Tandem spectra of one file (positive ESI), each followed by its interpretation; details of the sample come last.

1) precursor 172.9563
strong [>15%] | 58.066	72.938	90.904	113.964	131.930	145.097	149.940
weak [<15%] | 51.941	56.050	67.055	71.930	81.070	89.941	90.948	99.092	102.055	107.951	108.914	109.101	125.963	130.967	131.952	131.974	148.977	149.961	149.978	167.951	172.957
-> Reads as inorganic or metal-containing ion. Estimated probability 0.80. Retention 16.4 min.

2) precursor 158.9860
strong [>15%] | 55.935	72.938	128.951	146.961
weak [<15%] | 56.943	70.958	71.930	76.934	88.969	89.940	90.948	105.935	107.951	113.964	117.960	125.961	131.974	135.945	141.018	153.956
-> Reads as inorganic or metal-containing ion. Estimated probability 0.80. Retention 16.4 min.

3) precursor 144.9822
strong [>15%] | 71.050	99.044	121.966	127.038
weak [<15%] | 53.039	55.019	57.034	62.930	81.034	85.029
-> Reads as inorganic or metal-containing ion. A better scan would help confirm this. Estimated probability 0.78. Retention 16.4 min.

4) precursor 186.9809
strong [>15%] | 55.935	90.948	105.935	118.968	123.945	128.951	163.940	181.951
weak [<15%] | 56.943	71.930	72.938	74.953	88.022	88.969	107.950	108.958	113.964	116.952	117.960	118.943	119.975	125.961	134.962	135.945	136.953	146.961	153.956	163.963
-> Reads as inorganic or metal-containing ion. Estimated probability 0.80. Retention 16.4 min.

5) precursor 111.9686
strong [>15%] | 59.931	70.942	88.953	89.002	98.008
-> Reads as inorganic or metal-containing ion. Estimated probability 0.80. Retention 16.4 min.

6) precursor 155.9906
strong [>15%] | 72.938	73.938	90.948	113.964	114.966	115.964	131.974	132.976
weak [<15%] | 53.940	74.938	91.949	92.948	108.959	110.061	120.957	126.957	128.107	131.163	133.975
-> Reads as inorganic or metal-containing ion. Estimated probability 0.80. Retention 16.4 min.

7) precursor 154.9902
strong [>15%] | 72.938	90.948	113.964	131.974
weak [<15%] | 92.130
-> Reads as inorganic or metal-containing ion. Estimated probability 0.80. Retention 16.4 min.

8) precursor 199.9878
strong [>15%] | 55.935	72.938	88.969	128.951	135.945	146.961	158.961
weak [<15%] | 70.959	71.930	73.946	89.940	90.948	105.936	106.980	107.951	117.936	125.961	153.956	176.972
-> Reads as inorganic or metal-containing ion. Estimated probability 0.80. Retention 16.4 min.

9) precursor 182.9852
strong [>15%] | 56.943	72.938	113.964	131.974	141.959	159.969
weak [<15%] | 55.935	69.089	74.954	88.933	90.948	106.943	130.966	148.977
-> Reads as inorganic or metal-containing ion. Estimated probability 0.80. Retention 16.4 min.

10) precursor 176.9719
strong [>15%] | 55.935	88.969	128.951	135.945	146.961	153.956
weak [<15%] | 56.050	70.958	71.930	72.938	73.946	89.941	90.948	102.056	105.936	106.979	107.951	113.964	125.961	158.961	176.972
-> Reads as inorganic or metal-containing ion. Estimated probability 0.80. Retention 16.4 min.

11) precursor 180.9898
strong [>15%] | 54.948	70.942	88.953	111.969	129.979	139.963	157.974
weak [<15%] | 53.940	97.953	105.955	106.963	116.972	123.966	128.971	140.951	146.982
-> Reads as inorganic or metal-containing ion. Estimated probability 0.80. Retention 16.4 min.

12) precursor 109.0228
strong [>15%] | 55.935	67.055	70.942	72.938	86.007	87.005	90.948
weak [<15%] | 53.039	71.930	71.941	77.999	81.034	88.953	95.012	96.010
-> No formula scored well. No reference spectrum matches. Retention 16.4 min.

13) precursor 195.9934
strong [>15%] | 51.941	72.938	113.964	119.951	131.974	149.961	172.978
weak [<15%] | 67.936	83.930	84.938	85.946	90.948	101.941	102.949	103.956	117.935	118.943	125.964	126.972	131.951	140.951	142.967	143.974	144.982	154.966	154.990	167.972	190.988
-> Reads as inorganic or metal-containing ion. Estimated probability 0.80. Retention 16.4 min.

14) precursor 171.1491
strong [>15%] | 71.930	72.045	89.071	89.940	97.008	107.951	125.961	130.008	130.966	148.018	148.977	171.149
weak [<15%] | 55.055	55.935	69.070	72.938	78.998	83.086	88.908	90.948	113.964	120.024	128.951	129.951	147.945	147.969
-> Ion formula probably C9H19N2O+. Some main peaks are unassigned, so the spectrum may be mixed. Retention 16.4 min.

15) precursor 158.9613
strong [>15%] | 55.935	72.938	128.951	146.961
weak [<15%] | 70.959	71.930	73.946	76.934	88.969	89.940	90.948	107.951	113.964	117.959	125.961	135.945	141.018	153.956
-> Reads as inorganic or metal-containing ion. Estimated probability 0.80. Retention 16.4 min.

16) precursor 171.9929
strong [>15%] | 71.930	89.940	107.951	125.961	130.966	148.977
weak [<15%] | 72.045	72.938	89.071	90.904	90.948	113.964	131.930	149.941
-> Reads as inorganic or metal-containing ion. Estimated probability 0.80. Retention 16.5 min.

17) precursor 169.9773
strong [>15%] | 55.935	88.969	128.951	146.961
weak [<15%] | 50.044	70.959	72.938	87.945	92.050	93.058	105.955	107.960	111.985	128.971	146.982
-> Reads as inorganic or metal-containing ion. Estimated probability 0.80. Retention 16.5 min.

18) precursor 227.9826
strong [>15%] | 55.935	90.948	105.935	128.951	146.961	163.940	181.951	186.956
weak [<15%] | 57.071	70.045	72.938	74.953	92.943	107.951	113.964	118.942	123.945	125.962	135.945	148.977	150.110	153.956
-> Reads as inorganic or metal-containing ion. Estimated probability 0.80. Retention 16.5 min.

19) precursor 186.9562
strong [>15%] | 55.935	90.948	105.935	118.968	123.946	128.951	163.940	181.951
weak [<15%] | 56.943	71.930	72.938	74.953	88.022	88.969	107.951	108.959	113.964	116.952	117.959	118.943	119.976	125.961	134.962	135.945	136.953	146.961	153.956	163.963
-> Reads as inorganic or metal-containing ion. Estimated probability 0.80. Retention 16.5 min.

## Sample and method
Sample origin: Mus musculus domesticus
Mass spectrometer: Q Exactive
This injection: material: serum
Project: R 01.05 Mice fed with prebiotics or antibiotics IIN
